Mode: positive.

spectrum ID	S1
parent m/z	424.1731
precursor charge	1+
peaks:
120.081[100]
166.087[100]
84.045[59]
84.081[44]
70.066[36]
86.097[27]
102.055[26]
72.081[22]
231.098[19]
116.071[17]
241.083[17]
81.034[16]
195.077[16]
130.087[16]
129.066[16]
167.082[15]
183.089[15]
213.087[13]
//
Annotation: Main product ions: 166.087 C9H12NO2+, 120.081 C8H10N+, 84.081 C5H10N+, 84.045 C4H6NO+. [M+H]+ of C19H25N3O8; probably Glu-Glu-Phe, NC(CCC(=O)O)C(=O)NC(CCC(=O)O)C(=O)NC(Cc1ccccc1)C(=O)O or a near isomer. RT = 117 s.
Structure candidates for C19H25N3O8 [M+H]+, most likely first: Glu-Glu-Phe, NC(CCC(=O)O)C(=O)NC(CCC(=O)O)C(=O)NC(Cc1ccccc1)C(=O)O 0.70; not listed 0.30

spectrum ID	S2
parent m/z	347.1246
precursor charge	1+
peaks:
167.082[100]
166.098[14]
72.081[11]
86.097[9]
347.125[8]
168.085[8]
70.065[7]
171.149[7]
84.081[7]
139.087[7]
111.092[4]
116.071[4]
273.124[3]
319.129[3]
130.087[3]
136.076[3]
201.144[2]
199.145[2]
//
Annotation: Low-mass fragments fit 167.082 C8H11N2O2+, 166.098 C8H12N3O+, 86.097 C5H12N+, 72.081 C4H10N+, 70.065 C4H8N+. RT = 113 s

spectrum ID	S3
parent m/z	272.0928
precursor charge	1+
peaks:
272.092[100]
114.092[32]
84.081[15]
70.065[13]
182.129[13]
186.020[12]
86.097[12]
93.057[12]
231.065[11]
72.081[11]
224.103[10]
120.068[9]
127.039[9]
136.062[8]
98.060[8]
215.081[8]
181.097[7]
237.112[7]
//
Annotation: Tentative composition C15H14NO4+. Another ion of the same compound would help confirm this. RT = 110 s

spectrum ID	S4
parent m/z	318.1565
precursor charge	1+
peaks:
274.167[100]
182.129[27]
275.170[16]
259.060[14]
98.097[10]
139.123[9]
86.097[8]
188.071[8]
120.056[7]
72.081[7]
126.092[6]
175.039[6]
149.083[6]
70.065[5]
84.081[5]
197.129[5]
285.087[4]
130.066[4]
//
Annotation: Precursor loses CO2 to 274.167. Fragment formulas: 274.167 C14H20N5O+, 182.129 C9H16N3O+. Tentative composition C15H20N5O3+. RT = 109 s

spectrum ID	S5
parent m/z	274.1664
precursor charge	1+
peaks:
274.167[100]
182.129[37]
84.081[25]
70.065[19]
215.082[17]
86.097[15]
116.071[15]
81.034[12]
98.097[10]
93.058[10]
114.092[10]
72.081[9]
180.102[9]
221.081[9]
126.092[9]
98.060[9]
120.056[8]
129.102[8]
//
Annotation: Low-mass fragments fit 116.071 C5H10NO2+, 86.097 C5H12N+, 84.081 C5H10N+, 81.034 C5H5O+, 70.065 C4H8N+. Candidate ion formulas, none certain: C14H20N5O+ 0.11. RT = 109 s

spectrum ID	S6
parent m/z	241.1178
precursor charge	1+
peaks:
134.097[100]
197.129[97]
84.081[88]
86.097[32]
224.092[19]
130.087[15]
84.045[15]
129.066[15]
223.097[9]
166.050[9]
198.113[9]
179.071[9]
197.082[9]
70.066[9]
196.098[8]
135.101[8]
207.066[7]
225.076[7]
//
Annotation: Precursor loses NH3 to 224.092, CO2 to 197.129. Likely formula C11H16N2O4 ([M+H]+, ion C11H17N2O4+). RT = 110 s.
Structure candidates for C11H16N2O4 [M+H]+, most likely first: NC(CCCCn1cccc1C(=O)O)C(=O)O (in silico) 0.12; not listed 0.88

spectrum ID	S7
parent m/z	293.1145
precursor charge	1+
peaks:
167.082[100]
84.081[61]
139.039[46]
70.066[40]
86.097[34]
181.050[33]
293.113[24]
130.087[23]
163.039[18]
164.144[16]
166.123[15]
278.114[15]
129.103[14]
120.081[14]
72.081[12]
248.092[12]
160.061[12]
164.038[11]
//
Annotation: Fragment formulas: 181.050 C9H9O4+, 167.082 C8H11N2O2+, 139.039 C7H7O3+, 86.097 C5H12N+, 84.081 C5H10N+, 70.066 C4H8N+. Likely formula C14H16N2O5 ([M+H]+, ion C14H17N2O5+). RT = 116 s

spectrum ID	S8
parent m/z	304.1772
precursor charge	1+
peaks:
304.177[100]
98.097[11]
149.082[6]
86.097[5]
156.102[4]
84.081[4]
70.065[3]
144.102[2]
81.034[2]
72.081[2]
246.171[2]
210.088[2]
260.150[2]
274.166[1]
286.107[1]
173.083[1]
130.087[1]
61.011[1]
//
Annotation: Precursor loses CH2O to 274.166. Fragments: 149.082 C7H9N4+, 98.097 C6H12N+. [M+H]+ of C15H21N5O2; best candidate, uncertain: CC1CCN(C(=O)CO)CC1N(C)c1ncnc2[nH]ccc12. Class: Piperidines. RT = 128 s.
Structure candidates for C15H21N5O2 [M+H]+, most likely first: CC1CCN(C(=O)CO)CC1N(C)c1ncnc2[nH]ccc12 0.59; not listed 0.41

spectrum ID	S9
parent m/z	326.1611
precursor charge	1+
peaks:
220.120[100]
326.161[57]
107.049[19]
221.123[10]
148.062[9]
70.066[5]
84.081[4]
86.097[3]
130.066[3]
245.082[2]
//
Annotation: Assigned ions: 220.120 C10H14N5O+, 148.062 C6H6N5+, 107.049 C7H7O+, 84.081 C5H10N+, 70.066 C4H8N+. Tentative composition C17H20N5O2+. RT = 112 s.
Structure candidates for C17H19N5O2 [M+H]+, most likely first: 4-[[[9-(oxan-2-yl)purin-6-yl]amino]methyl]phenol, Oc1ccc(CNc2ncnc3c2ncn3C2CCCCO2)cc1 0.43; 2-[[[9-(oxan-2-yl)purin-6-yl]amino]methyl]phenol, Oc1ccccc1CNc1ncnc2c1ncn2C1CCCCO1 0.03; not listed 0.54

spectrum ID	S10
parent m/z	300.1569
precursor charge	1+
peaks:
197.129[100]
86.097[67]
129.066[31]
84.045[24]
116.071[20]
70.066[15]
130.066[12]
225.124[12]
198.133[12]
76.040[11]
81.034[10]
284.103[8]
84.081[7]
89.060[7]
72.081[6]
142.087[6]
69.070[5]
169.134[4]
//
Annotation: Assigned ions: 197.129 C10H17N2O2+, 129.066 C5H9N2O2+, 86.097 C5H12N+, 84.045 C4H6NO+. Likely formula C13H21N3O5 ([M+H]+, ion C13H22N3O5+). RT = 109 s

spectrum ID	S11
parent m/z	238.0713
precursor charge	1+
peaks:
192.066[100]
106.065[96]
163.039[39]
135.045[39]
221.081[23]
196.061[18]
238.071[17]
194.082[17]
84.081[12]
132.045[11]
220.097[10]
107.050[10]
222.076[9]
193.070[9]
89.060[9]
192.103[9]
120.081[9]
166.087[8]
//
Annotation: Precursor loses C2H2O to 196.061, CO2 to 194.082, CH2O2 to 192.066, C2H5NO2 to 163.039. Fragment formulas: 196.061 C9H10NO4+, 194.082 C10H12NO3+, 192.066 C10H10NO3+, 163.039 C9H7O3+, 135.045 C8H7O2+, 106.065 C7H8N+. [M+H]+ of C11H11NO5; best candidate, uncertain: 3-[[carboxy(phenyl)methyl]amino]-3-oxopropanoic acid, O=C(O)CC(=O)NC(C(=O)O)c1ccccc1. RT = 116 s.
Structure candidates for C11H11NO5 [M+H]+, most likely first: 3-[[carboxy(phenyl)methyl]amino]-3-oxopropanoic acid, O=C(O)CC(=O)NC(C(=O)O)c1ccccc1 0.66; not listed 0.34

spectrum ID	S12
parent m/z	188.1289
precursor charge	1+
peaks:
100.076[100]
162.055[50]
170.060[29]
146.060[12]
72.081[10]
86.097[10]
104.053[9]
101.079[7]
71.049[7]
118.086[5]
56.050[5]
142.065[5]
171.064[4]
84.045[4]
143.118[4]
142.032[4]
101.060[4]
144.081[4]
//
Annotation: Tentative composition C9H18NO3+. This scan alone may not settle the call. RT = 124 s

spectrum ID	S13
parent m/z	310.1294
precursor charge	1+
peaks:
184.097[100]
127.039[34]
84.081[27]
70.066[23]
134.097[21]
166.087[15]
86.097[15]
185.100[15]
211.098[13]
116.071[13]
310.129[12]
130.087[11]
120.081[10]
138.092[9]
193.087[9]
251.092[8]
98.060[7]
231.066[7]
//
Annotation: Precursor loses C6H8O6 to 134.097. Assigned ions: 184.097 C9H14NO3+, 127.039 C6H7O3+, 84.081 C5H10N+, 70.066 C4H8N+. Tentative composition C15H20NO6+. RT = 106 s.
Structure candidates for C15H19NO6 [M+H]+, most likely first: CC(CC(=O)N1CCCC1C(=O)O)Oc1cccc(O)c1O (in silico) 0.10; not listed 0.90

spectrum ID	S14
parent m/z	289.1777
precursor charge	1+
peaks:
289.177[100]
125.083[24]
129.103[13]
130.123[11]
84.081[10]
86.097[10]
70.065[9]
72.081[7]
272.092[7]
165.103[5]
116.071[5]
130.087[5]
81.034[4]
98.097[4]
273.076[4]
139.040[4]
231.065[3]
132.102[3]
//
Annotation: Low-mass fragments fit 130.123 C7H16NO+, 129.103 C6H13N2O+, 125.083 C5H9N4+, 86.097 C5H12N+, 84.081 C5H10N+. RT = 121 s

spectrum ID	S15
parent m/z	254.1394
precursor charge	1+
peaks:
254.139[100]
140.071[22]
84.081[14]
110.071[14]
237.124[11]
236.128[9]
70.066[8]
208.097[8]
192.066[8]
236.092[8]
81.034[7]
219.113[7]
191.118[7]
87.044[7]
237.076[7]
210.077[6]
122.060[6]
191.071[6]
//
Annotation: Precursor loses H2O to 236.128, C2H6O to 208.097. Main product ions: 236.128 C13H18NO3+, 208.097 C11H14NO3+, 192.066 C10H10NO3+, 140.071 C7H10NO2+, 84.081 C5H10N+, 70.066 C4H8N+. Tentative composition C13H20NO4+. RT = 120 s

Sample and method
Organism: Homo sapiens
Mass spectrometer: Q Exactive
Preparation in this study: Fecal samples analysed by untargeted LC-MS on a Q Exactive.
Material: feces
Clinical group: inflammatory bowel disease
Data set: IBD Stool Samples Metabolomics
